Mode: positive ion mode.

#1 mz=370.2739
103.0545	7	C8H7+
105.0702	100	C8H9+
107.0492	5	C7H7O+
121.0651	16	C8H9O+
131.0491	6	C9H7O+
222.1848	5
228.1382	100	C15H18NO+ (loss of C9H18O)
298.2162	11
312.1595	20
370.2761	34	C24H36NO2+ precursor
-> Ion formula probably C24H36NO2+. Confidence 0.74. RT = 3.6 min

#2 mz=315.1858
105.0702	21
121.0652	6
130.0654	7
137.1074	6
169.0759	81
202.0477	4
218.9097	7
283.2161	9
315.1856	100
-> Small ions: 137.1074 C8H13N2+, 130.0654 C9H8N+, 121.0652 C8H9O+, 105.0702 C8H9+. No formula scored well. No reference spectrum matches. RT = 3.6 min

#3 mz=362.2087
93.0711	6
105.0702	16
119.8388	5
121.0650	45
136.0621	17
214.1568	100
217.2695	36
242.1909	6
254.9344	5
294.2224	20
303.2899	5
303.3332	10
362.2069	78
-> Small ions: 136.0621 C5H6N5+, 121.0650 C8H9O+, 105.0702 C8H9+. Possible markers: 136.0621 (protonated adenine). No formula scored well. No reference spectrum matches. RT = 3.6 min

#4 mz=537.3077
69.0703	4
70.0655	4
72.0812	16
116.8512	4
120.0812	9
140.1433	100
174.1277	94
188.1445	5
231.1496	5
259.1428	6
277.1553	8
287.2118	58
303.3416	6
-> Small ions: 174.1277 C12H16N+, 140.1433 C9H18N+, 120.0812 C8H10N+, 72.0812 C4H10N+. No formula scored well. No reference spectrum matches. RT = 3.6 min

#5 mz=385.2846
105.0706	4	C8H9+
109.1014	4	C8H13+
121.0645	17	C8H9O+
136.0618	6
179.1430	17	C12H19O+
221.1904	18	C15H25O+ (loss of C9H12N2O)
232.7691	4
238.2173	12	C15H28NO+ (loss of C9H9NO)
303.3214	5
325.1953	4
339.2144	5
358.1724	3
385.2880	100	C24H37N2O2+ precursor
-> Ion formula probably C24H37N2O2+. Confidence 0.68. RT = 3.6 min.
Ranked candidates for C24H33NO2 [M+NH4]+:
- COc1ccc(CNCCC2(c3ccccc3)CCOC(C(C)C)C2)cc1 (0.17)
- none of these (0.83)

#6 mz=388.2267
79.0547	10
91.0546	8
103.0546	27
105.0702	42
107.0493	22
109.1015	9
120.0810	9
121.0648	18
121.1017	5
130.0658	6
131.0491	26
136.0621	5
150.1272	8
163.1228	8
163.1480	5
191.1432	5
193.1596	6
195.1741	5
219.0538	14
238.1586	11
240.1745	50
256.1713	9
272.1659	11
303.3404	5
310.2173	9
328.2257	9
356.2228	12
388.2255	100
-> Small ions: 136.0621 C5H6N5+, 131.0491 C9H7O+, 130.0658 C9H8N+, 121.1017 C9H13+, 121.0648 C8H9O+, 120.0810 C8H10N+, 109.1015 C8H13+, 107.0493 C7H7O+, 105.0702 C8H9+, 103.0546 C8H7+, 91.0546 C7H7+, 79.0547 C6H7+. Possible markers: 120.0810 (phenylalanine immonium), 91.0546 (benzyl or tropylium). No formula scored well. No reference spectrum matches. RT = 3.7 min

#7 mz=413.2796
69.0700	7	C5H9+
105.0703	8	C8H9+
121.0647	17	C8H9O+
132.0808	8	C9H10N+
144.0807	12	C10H10N+
146.0604	28	C9H8NO+
188.0704	22	C11H10NO2+
192.1756	8	C13H22N+
195.0279	6
213.0666	6	C12H9N2O2+
226.1589	100	C16H20N+ (loss of C9H17NO3)
228.1745	71	C16H22N+ (loss of C9H15NO3)
272.1649	7	C17H22NO2+ (loss of C8H15NO)
274.1802	10	C17H24NO2+ (loss of C8H13NO)
295.9692	9
329.0960	7
413.2784	21	C25H37N2O3+ precursor
-> Ion formula probably C25H37N2O3+. Confidence 0.70. RT = 3.7 min

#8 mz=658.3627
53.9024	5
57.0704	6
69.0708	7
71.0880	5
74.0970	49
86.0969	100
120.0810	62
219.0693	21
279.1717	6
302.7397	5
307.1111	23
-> Small ions: 120.0810 C8H10N+, 86.0969 C5H12N+, 74.0970 C4H12N+, 57.0704 C4H9+. Possible markers: 120.0810 (phenylalanine immonium), 86.0969 (leucine or isoleucine immonium). No formula scored well. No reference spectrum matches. RT = 3.7 min

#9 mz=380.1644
79.0547	7	C6H7+
103.0546	27	C8H7+
105.0700	3	C8H9+
107.0495	22	C7H7O+
121.0648	5	C8H9O+
131.0492	21	C9H7O+
217.0173	3
217.0436	5
232.1121	46	C17H14N+ (loss of C9H8O2)
232.2041	5
236.1656	2
254.1746	5
308.2579	8
380.1646	100	C26H22NO2+ precursor
-> C26H22NO2+; most likely C26H22NO2 as [M]+. No structure assigned. Confidence 0.72. RT = 3.7 min.
Ranked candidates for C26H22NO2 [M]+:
- O=C(O)C(Cc1ccccc1)[n+]1cc(-c2ccccc2)cc(-c2ccccc2)c1 (in silico) (0.07)
- O=C(O)C(Cc1ccccc1)[n+]1c(-c2ccccc2)cccc1-c1ccccc1 (in silico) (0.05)
- none of these (0.88)

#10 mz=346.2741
69.0705	6	C5H9+
99.0807	12	C6H11O+
105.0702	62	C8H9+
109.1016	6	C8H13+
121.0650	73	C8H9O+
134.0966	7	C9H12N+
141.1273	9	C9H17O+
164.1429	4	C11H18N+ (loss of C11H18O2)
194.1906	25	C13H24N+ (loss of C9H12O2)
216.9191	23
226.1589	16
232.2061	11	C16H26N+ (loss of C6H10O2)
242.1535	6
246.2217	9	C17H28N+ (loss of C5H8O2)
270.1859	5
303.3238	6
314.2474	100
346.2738	72	C22H36NO2+ precursor
-> C22H36NO2+; most likely C22H35NO2 as [M+H]+. No structure assigned. Confidence 0.73. RT = 3.7 min

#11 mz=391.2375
91.0546	2	C7H7+
103.0546	5	C8H7+
105.0702	34	C8H9+
107.0489	3	C7H7O+
121.0648	5	C8H9O+
168.0892	2
174.1272	2
214.7567	2
219.0551	3
219.0791	3
241.0381	2
243.1850	12
303.3441	2
391.2379	100	C25H31N2O2+ precursor
-> Ion formula probably C25H31N2O2+. This ion alone may not settle the call. Confidence 0.90. RT = 3.7 min

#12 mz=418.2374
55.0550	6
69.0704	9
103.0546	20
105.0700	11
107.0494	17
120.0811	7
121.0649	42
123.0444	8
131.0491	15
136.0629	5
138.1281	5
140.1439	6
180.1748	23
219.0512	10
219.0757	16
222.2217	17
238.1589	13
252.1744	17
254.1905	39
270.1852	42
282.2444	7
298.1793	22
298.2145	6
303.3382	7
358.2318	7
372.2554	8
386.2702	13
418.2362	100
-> Small ions: 140.1439 C9H18N+, 138.1281 C9H16N+, 131.0491 C9H7O+, 123.0444 C7H7O2+, 121.0649 C8H9O+, 120.0811 C8H10N+, 107.0494 C7H7O+, 105.0700 C8H9+, 103.0546 C8H7+, 69.0704 C5H9+. Possible markers: 120.0811 (phenylalanine immonium). No formula scored well. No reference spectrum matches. RT = 3.8 min

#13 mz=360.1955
91.0546	8	C7H7+
105.0702	100	C8H9+
121.0649	26	C8H9O+
212.1289	11	C11H18NO3+ (loss of C5H12N2OS)
213.1389	5	C14H17N2+ (loss of C2H13NO4S)
228.1382	6	C15H18NO+ (loss of CH12N2O3S)
240.1746	20
256.1328	5	C8H22N3O4S+ (loss of C8H8)
360.1950	26	C16H30N3O4S+ precursor
-> Ion formula probably C16H30N3O4S+. This spectrum alone may not be enough to confirm it. Confidence 0.54. RT = 3.8 min.
Ranked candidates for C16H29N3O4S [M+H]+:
- Met-Pro-Ile, CCC(C)C(NC(=O)C1CCCN1C(=O)C(N)CCSC)C(=O)O (0.10)
- Met-Pro-Leu, CSCCC(N)C(=O)N1CCCC1C(=O)NC(CC(C)C)C(=O)O (0.08)
- none of these (0.82)

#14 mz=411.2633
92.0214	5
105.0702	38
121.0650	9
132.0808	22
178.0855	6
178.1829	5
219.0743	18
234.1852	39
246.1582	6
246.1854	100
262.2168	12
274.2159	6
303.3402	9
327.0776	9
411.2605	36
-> Small ions: 132.0808 C9H10N+, 121.0650 C8H9O+, 105.0702 C8H9+. Formula candidates: C25H35N2O3+ (64% of fragment height). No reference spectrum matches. RT = 3.8 min

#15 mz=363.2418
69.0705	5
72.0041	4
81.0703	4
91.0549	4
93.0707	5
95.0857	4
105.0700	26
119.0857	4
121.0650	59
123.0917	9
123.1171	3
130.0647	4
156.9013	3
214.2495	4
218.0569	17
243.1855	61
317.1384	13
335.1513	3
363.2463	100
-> Small ions: 123.1171 C9H15+, 123.0917 C7H11N2+, 121.0650 C8H9O+, 119.0857 C9H11+, 105.0700 C8H9+, 95.0857 C7H11+, 91.0549 C7H7+, 81.0703 C6H9+, 69.0705 C5H9+. No formula scored well. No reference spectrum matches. RT = 3.8 min

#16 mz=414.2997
69.0707	6	C5H9+
90.9235	6
103.0544	7	C8H7+
105.0698	9	C8H9+
121.0651	44	C8H9O+
124.0758	22	C7H10NO+
124.1115	6	C8H14N+
131.0496	8	C9H7O+
136.1121	17	C9H14N+
146.0600	13	C9H8NO+
148.9732	5
152.1061	11
188.0709	13	C11H10NO2+
192.1740	8
217.2475	36
226.1588	32	C16H20N+ (loss of C10H20O3)
227.1622	36
244.1331	14	C15H18NO2+ (loss of C11H22O)
267.1318	6
284.1645	59	C18H22NO2+ (loss of C8H18O)
300.1970	8	C19H26NO2+ (loss of C7H14O)
302.1752	100	C18H24NO3+ (loss of C8H16)
303.3324	11
329.4087	6
342.2427	94	C22H32NO2+ (loss of C4H8O)
414.2993	35	C26H40NO3+ precursor
-> Ion formula probably C26H40NO3+. Confidence 0.81. RT = 3.8 min

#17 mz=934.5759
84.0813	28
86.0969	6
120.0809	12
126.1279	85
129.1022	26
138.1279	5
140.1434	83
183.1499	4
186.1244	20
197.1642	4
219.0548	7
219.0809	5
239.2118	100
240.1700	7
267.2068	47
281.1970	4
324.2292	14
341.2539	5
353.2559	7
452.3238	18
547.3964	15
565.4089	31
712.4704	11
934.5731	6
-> Small ions: 140.1434 C9H18N+, 138.1279 C9H16N+, 129.1022 C6H13N2O+, 126.1279 C8H16N+, 120.0809 C8H10N+, 86.0969 C5H12N+, 84.0813 C5H10N+. Possible markers: 84.0813 (lysine or pipecolate immonium). No formula scored well. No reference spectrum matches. RT = 3.8 min

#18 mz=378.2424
55.0550	4	C4H7+
69.0705	35	C5H9+
83.0861	9	C6H11+
93.0703	6	C7H9+
105.0338	12	C7H5O+
121.0650	100	C8H9O+
202.1224	4	C13H16NO+ (loss of C12H16O)
236.1068	7	C16H14NO+ (loss of C9H18O)
254.1170	7
258.1850	13	C17H24NO+ (loss of C8H8O)
266.1167	7
322.1803	4	C21H24NO2+ (loss of C4H8)
378.2394	13	C25H32NO2+ precursor
-> Ion formula probably C25H32NO2+. Confidence 0.66. RT = 3.8 min

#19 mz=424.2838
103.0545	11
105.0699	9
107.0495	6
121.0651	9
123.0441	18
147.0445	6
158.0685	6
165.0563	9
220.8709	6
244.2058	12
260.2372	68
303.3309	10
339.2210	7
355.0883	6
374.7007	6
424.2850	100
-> Small ions: 123.0441 C7H7O2+, 121.0651 C8H9O+, 107.0495 C7H7O+, 105.0699 C8H9+, 103.0545 C8H7+. Formula candidates: C27H38NO3+ (60% of fragment height). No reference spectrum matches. RT = 3.8 min

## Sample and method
Source: Staphylococcus
MS platform: Q Exactive HF
Study design: Butanol-extracted peptides from bacterial culture supernatants of Staphylococcus were analysed by non-targeted LC-MS/MS. The design includes heterologous expression of an antimicrobial peptide gene cluster and knockouts of individual cluster genes, plus cultures in different media.
Preparation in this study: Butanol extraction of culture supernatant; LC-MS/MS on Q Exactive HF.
Medium: BHI
Dataset: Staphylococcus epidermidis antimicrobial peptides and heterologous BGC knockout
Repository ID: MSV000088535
